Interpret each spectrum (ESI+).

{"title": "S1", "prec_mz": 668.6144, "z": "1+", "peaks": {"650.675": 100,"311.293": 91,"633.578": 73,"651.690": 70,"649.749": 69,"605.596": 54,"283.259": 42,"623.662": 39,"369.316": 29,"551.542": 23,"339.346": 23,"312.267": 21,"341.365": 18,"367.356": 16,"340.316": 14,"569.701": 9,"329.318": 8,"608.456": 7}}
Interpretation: Tentative composition C41H82NO5+. tR 3699 s.

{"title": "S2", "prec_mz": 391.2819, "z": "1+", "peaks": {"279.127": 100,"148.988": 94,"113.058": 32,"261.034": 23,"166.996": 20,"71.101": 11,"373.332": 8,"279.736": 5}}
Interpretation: Tentative composition C24H39O4+. A better scan would help confirm this. Some main peaks are unassigned, so the spectrum may be mixed. tR 3748 s.

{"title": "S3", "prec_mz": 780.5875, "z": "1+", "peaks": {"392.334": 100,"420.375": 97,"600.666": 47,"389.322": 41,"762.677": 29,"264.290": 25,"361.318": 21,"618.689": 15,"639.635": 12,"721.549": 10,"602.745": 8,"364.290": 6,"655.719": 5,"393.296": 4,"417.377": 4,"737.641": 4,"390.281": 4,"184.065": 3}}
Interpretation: The ion is C45H83NO7P+. A better scan would help confirm this. tR 3646 s.

{"title": "S4", "prec_mz": 579.5298, "z": "1+", "peaks": {"579.532": [100, "precursor"],"95.085": [86, "C7H11+"],"109.101": [66, "C8H13+"],"123.116": [40, "C9H15+"],"97.101": [36, "C7H13+"],"239.236": [22, "C16H31O+"],"137.132": [19, "C10H17+"],"111.116": [17, "C8H15+"],"267.267": [12, "C18H35O+"],"151.148": [8, "C11H19+"],"96.089": 6,"125.132": [5, "C9H17+"],"165.163": [5, "C12H21+"],"110.104": 5,"221.225": [4, "C16H29+"],"249.257": [4, "C18H33+"],"240.239": 3,"124.120": 3}}
Interpretation: Tentative composition C37H71O4+. tR 3677 s.

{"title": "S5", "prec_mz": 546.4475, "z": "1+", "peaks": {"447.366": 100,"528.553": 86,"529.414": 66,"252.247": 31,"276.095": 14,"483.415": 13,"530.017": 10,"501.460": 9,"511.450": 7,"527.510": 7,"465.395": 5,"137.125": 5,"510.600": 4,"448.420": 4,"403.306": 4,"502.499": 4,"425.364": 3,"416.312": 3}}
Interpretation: The ion is C34H60NO4+. A better scan would help confirm this. tR 3661 s.

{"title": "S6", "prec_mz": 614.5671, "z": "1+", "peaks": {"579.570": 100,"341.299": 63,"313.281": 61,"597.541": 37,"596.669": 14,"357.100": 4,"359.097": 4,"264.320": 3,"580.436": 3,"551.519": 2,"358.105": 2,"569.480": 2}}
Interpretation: The ion is C37H76NO5+. Some main peaks are unassigned, so the spectrum may be mixed. tR 3674 s.

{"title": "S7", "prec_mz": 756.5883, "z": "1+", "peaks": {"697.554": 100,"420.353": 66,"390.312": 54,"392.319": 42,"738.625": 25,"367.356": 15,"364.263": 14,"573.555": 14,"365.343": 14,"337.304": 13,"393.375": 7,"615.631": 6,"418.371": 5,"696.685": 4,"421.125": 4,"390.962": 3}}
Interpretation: Tentative composition C43H83NO7P+. A better scan would help confirm this. tR 3593 s.

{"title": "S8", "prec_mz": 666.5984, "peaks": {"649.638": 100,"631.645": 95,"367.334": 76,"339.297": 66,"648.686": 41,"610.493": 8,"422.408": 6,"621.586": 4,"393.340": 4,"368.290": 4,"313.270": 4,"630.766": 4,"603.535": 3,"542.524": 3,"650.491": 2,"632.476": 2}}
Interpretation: The ion is C41H80NO5+. A better scan would help confirm this. Some main peaks are unassigned, so the spectrum may be mixed. tR 3705 s.

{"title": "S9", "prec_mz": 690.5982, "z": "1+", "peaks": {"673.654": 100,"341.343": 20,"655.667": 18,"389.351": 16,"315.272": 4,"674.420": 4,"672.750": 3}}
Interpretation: Reads as inorganic or metal-containing ion. (p = 0.80). tR 3664 s.

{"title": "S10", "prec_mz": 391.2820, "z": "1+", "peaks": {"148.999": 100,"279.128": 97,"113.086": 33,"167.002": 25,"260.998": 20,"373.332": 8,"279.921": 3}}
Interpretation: Tentative composition C24H39O4+. A better scan would help confirm this. Some main peaks are unassigned, so the spectrum may be mixed. tR 3666 s.

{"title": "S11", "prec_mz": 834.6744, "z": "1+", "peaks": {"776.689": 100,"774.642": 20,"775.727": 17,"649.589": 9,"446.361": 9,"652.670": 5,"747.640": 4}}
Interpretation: Tentative composition C48H93NNaO8+. This ion alone may not settle the call. tR 3706 s.

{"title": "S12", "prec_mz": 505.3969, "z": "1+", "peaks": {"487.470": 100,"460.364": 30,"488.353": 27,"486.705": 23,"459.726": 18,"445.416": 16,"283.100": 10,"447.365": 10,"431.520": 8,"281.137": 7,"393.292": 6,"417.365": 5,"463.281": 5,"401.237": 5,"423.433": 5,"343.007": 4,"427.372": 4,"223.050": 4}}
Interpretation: Reads as siloxane background ion. A better scan would help confirm this. (p = 0.93). tR 3787 s.

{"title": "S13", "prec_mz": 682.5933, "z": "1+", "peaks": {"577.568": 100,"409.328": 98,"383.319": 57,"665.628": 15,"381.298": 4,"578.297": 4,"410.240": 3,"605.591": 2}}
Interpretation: The ion is C41H80NO6+. tR 3800 s.

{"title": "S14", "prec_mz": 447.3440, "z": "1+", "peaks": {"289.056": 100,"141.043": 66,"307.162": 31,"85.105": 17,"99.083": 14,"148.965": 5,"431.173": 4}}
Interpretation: Tentative composition C28H47O4+. A better scan would help confirm this. Some main peaks are unassigned, so the spectrum may be mixed. tR 3764 s.

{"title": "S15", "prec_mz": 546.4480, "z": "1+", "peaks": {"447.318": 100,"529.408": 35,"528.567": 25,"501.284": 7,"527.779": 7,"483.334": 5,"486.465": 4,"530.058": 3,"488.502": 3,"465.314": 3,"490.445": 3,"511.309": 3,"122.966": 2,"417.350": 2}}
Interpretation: Tentative composition C34H60NO4+. Some main peaks are unassigned, so the spectrum may be mixed. tR 3722 s.

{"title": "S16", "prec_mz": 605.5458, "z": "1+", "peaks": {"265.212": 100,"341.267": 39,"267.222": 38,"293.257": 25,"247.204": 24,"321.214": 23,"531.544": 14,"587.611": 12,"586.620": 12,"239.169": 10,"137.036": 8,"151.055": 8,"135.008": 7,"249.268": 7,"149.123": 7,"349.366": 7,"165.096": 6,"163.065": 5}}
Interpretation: The ion is C39H73O4+. A better scan would help confirm this. tR 3692 s.

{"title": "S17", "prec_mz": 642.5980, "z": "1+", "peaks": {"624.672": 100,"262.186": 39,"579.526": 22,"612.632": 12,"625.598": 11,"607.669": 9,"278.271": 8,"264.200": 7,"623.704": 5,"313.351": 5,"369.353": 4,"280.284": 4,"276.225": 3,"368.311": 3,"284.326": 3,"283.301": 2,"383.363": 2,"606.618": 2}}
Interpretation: Tentative composition C39H80NO5+. A better scan would help confirm this. Some main peaks are unassigned, so the spectrum may be mixed. tR 3681 s.

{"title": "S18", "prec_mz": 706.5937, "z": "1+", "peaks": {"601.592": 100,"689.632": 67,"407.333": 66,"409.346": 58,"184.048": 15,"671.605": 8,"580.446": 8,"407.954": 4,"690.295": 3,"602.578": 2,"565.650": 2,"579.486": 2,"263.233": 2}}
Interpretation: Tentative composition C43H80NO6+. tR 3707 s.

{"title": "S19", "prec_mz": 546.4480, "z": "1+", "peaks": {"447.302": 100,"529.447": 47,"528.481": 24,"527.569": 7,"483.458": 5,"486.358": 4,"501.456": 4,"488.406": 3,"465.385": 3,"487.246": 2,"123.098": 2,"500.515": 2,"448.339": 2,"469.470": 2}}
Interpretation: Tentative composition C34H60NO4+. A better scan would help confirm this. tR 3782 s.

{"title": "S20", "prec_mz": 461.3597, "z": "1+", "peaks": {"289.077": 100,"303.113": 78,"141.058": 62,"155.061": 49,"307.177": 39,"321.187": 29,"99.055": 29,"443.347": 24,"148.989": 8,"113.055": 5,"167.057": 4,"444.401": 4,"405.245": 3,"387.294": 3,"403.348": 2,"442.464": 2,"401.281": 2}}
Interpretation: The ion is C29H49O4+. A better scan would help confirm this. Some main peaks are unassigned, so the spectrum may be mixed. tR 3744 s.

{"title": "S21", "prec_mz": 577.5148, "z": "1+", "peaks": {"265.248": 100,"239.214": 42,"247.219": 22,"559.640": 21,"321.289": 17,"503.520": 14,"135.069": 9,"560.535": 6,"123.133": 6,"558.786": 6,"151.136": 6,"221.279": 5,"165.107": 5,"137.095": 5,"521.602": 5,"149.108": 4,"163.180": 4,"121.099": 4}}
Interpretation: The ion is C37H69O4+. A better scan would help confirm this. tR 3655 s.

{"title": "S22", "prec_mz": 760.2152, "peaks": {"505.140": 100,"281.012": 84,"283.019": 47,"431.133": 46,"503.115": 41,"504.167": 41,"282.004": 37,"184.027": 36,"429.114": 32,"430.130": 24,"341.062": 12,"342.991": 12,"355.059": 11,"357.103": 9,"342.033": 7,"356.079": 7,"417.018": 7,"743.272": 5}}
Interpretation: Reads as siloxane background ion. A better scan would help confirm this. (p = 0.93). tR 3692 s.

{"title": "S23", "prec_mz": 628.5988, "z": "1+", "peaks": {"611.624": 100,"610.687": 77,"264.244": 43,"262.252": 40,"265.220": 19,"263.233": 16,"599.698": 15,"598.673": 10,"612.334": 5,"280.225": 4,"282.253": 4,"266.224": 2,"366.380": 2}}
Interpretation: The ion is C42H78NO2+. A better scan would help confirm this. Some main peaks are unassigned, so the spectrum may be mixed. tR 3586 s.

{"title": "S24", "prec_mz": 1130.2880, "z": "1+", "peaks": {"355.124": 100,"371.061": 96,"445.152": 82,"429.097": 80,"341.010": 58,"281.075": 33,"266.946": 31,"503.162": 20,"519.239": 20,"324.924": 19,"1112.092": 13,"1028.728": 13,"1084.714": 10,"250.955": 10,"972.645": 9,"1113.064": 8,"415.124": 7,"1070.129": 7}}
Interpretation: Reads as siloxane background ion. A better scan would help confirm this. (p = 0.93). tR 3775 s.

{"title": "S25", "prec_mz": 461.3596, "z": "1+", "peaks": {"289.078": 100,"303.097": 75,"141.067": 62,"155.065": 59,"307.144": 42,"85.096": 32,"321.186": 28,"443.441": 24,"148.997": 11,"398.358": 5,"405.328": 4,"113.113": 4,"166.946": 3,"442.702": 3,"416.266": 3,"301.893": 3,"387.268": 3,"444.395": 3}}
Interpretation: The ion is C29H49O4+. A better scan would help confirm this. Some main peaks are unassigned, so the spectrum may be mixed. tR 3613 s.

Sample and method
Organism: Mus musculus
Acquired on: LTQ Orbitrap Velos Pro
Preparation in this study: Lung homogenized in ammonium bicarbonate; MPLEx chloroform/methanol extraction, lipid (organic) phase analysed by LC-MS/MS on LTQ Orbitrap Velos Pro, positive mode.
This injection: method: lipidomics LC-MS/MS positive mode, LTQ Orbitrap Velos Pro; material: lung; time: 7 days
Project: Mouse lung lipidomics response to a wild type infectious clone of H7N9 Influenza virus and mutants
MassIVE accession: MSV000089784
